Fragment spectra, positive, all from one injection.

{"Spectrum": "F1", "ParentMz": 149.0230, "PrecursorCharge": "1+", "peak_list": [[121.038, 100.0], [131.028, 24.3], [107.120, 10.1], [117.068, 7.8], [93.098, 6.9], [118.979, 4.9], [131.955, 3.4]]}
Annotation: Tentative composition C8H5O3+. This scan alone may not settle the call. Some main peaks are unassigned, so the spectrum may be mixed. Eluted at 6.2 min.

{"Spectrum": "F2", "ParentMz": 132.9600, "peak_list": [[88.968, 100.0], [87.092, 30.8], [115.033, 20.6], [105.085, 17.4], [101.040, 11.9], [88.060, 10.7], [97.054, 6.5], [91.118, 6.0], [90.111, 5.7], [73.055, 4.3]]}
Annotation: Reads as inorganic or metal-containing ion. This scan alone may not settle the call. Confidence 0.78. Eluted at 6.1 min.

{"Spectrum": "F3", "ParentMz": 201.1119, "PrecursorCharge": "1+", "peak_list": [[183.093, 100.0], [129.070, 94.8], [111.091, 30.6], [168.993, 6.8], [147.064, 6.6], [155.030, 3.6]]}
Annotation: Tentative composition C10H17O4+. This scan alone may not settle the call. Some main peaks are unassigned, so the spectrum may be mixed. Eluted at 6.1 min.

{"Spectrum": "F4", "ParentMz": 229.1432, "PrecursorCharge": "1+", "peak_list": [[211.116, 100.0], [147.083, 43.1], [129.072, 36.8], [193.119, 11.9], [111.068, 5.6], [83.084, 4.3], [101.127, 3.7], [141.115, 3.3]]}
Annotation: Ion formula C12H21O4+; adduct and structure open. This scan alone may not settle the call. Some main peaks are unassigned, so the spectrum may be mixed. Eluted at 6.2 min.

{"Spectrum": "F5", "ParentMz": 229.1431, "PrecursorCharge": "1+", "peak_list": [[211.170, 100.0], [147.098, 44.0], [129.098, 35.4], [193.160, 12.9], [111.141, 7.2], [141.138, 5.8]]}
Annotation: Tentative composition C12H21O4+. This scan alone may not settle the call. Some main peaks are unassigned, so the spectrum may be mixed. Eluted at 6.2 min.

{"Spectrum": "F6", "ParentMz": 229.1431, "PrecursorCharge": "1+", "peak_list": [[211.132, 100.0, "C12H19O3+ (loss of H2O)"], [147.093, 42.7], [129.093, 33.7], [193.119, 11.6], [111.083, 6.8], [83.099, 5.3], [142.133, 4.1], [141.094, 4.1]]}
Annotation: Tentative composition C12H21O4+. Confidence 0.57. Eluted at 6.1 min.

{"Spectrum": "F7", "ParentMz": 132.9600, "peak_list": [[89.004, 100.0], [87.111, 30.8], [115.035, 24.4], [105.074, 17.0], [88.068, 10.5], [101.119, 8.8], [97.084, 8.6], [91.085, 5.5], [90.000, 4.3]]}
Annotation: Reads as inorganic or metal-containing ion. This scan alone may not settle the call. Confidence 0.78. Eluted at 6.2 min.

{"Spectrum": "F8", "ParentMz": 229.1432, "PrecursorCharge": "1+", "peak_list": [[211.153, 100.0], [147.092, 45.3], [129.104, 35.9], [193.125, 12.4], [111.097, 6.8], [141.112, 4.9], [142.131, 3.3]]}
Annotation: Ion formula C12H21O4+; adduct and structure open. This scan alone may not settle the call. Some main peaks are unassigned, so the spectrum may be mixed. Eluted at 6.2 min.

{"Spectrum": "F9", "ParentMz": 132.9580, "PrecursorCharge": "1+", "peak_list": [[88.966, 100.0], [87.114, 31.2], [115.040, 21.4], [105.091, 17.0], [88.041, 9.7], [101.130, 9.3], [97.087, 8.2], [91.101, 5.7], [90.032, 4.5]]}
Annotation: Reads as inorganic or metal-containing ion. This scan alone may not settle the call. Confidence 0.75. Eluted at 6.1 min.

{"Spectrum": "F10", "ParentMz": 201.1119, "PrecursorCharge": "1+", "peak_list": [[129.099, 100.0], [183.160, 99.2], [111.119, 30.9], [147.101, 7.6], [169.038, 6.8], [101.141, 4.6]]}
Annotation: Tentative composition C10H17O4+. This scan alone may not settle the call. Some main peaks are unassigned, so the spectrum may be mixed. Eluted at 6.2 min.

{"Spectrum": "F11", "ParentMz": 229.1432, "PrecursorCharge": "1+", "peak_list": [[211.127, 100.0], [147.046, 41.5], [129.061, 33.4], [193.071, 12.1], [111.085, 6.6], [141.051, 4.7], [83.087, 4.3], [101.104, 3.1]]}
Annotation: Tentative composition C12H21O4+. This scan alone may not settle the call. Some main peaks are unassigned, so the spectrum may be mixed. Eluted at 6.1 min.

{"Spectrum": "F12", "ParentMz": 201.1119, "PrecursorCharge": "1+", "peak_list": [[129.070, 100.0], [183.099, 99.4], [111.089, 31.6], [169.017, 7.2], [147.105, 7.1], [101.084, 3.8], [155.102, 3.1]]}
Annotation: Tentative composition C10H17O4+. This scan alone may not settle the call. Eluted at 6.2 min.

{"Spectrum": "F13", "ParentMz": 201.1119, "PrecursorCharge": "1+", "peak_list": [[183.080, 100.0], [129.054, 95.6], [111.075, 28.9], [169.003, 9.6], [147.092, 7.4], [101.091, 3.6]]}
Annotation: Tentative composition C10H17O4+. This scan alone may not settle the call. Some main peaks are unassigned, so the spectrum may be mixed. Eluted at 6.2 min.

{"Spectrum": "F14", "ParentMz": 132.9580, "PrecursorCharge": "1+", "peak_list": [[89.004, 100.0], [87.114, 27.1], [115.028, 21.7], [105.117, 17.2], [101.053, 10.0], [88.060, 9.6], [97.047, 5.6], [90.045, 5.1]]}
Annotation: Reads as inorganic or metal-containing ion. This scan alone may not settle the call. Confidence 0.78. Eluted at 6.2 min.

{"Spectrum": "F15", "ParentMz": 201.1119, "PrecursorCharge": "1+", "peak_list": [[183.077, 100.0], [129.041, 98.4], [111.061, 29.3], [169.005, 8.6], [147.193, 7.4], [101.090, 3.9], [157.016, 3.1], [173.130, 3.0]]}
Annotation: Tentative composition C10H17O4+. This scan alone may not settle the call. Some main peaks are unassigned, so the spectrum may be mixed. Eluted at 6.1 min.

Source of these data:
Organism or sample type: Homo sapiens
MS platform: LTQ Orbitrap Velos (Thermo Scientific)
Study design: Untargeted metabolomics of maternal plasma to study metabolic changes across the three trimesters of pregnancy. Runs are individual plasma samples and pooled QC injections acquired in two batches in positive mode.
Material: maternal plasma
Data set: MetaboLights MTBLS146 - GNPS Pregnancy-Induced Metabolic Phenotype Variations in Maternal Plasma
Keywords: Homo sapiens
Repository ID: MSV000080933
